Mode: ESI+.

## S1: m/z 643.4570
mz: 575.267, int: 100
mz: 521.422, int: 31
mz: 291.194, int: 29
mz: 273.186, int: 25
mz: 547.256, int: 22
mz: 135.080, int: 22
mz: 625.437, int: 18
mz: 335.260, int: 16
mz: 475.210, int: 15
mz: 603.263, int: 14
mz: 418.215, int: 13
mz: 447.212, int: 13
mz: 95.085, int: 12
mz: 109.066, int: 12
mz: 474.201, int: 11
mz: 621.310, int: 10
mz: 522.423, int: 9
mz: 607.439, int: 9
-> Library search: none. Formula: undetermined. By mass alone: 109.066 C7H9O+, 95.085 C7H11+. It comes off at 10.7 min.

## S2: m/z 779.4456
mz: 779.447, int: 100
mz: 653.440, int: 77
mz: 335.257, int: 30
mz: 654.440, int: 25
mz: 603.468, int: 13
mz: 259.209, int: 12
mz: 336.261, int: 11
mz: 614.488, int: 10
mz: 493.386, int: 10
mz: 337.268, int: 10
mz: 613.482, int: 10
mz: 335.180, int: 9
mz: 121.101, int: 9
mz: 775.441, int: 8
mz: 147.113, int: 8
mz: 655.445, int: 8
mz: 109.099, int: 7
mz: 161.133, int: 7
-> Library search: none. Formula: undetermined. By mass alone: 161.133 C12H17+, 121.101 C9H13+. It comes off at 11.1 min.

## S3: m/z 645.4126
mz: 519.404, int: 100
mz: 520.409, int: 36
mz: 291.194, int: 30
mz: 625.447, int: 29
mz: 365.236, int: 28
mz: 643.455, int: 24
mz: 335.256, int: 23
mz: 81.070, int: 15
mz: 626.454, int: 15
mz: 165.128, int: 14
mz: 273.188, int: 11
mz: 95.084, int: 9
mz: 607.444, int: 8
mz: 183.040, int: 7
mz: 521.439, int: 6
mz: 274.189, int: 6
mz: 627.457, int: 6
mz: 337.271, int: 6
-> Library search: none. Formula: undetermined. By mass alone: 165.128 C11H17O+, 81.070 C6H9+. It comes off at 11.3 min.

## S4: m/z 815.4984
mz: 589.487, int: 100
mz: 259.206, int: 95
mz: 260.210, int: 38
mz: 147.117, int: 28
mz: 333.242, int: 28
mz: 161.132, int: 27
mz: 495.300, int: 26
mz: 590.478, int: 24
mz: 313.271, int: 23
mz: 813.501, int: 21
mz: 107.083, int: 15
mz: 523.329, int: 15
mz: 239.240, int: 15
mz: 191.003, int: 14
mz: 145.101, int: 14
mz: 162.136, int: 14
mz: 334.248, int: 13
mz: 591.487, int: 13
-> Peaks explained: 589.487 C34H69O5S+, 259.206 C18H27O+. Tentative composition C43H75O12S+. (p = 0.54). It comes off at 11.3 min.

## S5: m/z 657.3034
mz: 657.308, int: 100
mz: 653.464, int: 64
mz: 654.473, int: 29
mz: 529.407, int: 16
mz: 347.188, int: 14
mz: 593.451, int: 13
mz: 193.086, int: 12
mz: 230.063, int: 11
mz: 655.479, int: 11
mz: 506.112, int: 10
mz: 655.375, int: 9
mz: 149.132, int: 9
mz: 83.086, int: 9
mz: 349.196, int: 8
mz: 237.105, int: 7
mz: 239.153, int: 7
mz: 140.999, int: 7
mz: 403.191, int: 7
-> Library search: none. Formula: undetermined. By mass alone: 149.132 C11H17+, 83.086 C6H11+. It comes off at 11.6 min.

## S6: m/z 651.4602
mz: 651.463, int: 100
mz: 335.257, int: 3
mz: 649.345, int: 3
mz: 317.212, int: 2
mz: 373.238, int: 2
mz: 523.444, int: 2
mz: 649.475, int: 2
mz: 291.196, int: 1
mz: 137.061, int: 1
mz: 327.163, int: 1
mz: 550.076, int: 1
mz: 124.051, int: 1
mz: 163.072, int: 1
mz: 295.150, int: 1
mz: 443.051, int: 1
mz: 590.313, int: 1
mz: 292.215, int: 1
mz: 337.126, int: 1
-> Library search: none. Formula: undetermined. It comes off at 11.6 min.

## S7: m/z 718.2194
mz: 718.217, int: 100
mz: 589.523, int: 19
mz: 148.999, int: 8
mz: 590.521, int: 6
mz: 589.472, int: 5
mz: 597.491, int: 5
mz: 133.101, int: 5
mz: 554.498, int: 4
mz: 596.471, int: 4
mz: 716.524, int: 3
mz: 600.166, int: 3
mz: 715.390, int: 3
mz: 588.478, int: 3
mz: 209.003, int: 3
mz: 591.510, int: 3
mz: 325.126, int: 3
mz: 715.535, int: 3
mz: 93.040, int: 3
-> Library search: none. Formula: undetermined. By mass alone: 133.101 C10H13+. It comes off at 11.7 min.

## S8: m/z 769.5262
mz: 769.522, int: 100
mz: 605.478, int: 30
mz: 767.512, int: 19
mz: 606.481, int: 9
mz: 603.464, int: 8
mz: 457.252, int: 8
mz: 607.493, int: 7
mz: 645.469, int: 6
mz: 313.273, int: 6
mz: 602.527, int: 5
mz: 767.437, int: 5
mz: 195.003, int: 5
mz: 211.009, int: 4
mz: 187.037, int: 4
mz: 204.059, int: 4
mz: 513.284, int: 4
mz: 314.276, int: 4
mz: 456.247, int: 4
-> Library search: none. Formula: undetermined. It comes off at 11.8 min.

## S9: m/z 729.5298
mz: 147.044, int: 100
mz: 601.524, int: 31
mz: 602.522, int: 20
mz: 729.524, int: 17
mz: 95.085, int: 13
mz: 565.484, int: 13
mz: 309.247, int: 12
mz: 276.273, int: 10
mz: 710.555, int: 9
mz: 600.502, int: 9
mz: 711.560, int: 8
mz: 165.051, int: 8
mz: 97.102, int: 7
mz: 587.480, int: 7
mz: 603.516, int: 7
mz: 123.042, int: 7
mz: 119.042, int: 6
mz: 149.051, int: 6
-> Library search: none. Formula: undetermined. By mass alone: 97.102 C7H13+, 95.085 C7H11+. It comes off at 11.8 min.

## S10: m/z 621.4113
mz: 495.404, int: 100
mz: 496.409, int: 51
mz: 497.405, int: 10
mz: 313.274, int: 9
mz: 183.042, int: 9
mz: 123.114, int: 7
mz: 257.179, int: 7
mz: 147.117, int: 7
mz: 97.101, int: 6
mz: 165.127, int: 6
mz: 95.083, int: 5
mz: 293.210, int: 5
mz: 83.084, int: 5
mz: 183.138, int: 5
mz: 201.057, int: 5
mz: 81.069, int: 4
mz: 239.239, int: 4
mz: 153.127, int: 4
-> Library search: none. Formula: undetermined. By mass alone: 147.117 C11H15+, 97.101 C7H13+. It comes off at 12.3 min.

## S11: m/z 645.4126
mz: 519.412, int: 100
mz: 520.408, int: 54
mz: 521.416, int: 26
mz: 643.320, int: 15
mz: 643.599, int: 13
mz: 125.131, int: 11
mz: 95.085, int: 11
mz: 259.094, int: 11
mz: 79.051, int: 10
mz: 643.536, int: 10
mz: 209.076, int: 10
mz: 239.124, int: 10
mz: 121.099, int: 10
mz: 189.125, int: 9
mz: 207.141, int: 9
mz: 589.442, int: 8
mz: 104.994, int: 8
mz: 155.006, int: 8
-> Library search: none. Formula: undetermined. By mass alone: 95.085 C7H11+. It comes off at 12.6 min.

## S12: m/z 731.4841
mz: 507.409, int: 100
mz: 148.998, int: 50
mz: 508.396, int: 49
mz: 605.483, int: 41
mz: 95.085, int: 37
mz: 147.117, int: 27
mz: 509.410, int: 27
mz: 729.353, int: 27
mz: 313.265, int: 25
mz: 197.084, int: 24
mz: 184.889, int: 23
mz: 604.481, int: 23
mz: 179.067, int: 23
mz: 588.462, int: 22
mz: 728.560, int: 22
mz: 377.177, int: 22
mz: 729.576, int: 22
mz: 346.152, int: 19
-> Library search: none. Formula: undetermined. By mass alone: 147.117 C11H15+, 95.085 C7H11+. It comes off at 13.4 min.

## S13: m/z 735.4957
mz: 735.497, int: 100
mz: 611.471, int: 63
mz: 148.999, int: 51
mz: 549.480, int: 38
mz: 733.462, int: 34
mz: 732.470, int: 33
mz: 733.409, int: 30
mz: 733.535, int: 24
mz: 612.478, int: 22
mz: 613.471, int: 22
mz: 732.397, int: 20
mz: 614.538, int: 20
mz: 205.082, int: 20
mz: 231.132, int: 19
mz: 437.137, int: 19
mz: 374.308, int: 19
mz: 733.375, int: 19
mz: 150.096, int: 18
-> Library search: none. Formula: undetermined. It comes off at 13.6 min.

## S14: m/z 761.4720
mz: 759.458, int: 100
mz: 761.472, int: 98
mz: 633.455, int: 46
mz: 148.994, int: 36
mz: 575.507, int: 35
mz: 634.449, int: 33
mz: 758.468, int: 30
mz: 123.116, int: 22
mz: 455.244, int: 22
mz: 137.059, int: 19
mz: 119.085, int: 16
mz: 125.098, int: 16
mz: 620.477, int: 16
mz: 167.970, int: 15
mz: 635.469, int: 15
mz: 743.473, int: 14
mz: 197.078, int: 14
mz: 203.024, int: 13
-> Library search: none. Formula: undetermined. By mass alone: 123.116 C9H15+, 119.085 C9H11+. It comes off at 13.6 min.

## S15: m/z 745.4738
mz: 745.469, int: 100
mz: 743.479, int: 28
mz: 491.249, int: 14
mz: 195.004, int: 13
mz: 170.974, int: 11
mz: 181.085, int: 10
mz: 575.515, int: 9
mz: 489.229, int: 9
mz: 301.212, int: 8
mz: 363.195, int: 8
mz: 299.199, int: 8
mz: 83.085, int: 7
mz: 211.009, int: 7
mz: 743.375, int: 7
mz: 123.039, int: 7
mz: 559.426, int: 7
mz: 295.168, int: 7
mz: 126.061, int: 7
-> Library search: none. Formula: undetermined. By mass alone: 83.085 C6H11+. It comes off at 13.6 min.

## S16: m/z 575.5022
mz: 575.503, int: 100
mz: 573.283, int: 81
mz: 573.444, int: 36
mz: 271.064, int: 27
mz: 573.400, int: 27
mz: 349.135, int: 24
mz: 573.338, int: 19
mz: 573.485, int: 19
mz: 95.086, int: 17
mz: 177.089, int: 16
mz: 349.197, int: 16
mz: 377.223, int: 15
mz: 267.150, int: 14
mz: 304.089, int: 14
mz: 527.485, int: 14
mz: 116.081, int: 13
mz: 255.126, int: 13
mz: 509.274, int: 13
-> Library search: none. Formula: undetermined. By mass alone: 116.081 C4H10N3O+, 95.086 C7H11+. It comes off at 13.8 min.

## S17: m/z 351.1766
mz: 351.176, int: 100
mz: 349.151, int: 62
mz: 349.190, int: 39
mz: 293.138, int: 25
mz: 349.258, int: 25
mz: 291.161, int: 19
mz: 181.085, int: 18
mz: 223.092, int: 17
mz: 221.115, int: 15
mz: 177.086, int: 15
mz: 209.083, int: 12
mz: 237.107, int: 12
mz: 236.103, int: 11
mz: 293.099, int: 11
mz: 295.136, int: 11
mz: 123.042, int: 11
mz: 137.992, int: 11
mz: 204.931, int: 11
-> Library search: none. Formula: undetermined. It comes off at 13.9 min.

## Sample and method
Species: Citrus sinensis
Mass spectrometer: maXis 4G
Preparation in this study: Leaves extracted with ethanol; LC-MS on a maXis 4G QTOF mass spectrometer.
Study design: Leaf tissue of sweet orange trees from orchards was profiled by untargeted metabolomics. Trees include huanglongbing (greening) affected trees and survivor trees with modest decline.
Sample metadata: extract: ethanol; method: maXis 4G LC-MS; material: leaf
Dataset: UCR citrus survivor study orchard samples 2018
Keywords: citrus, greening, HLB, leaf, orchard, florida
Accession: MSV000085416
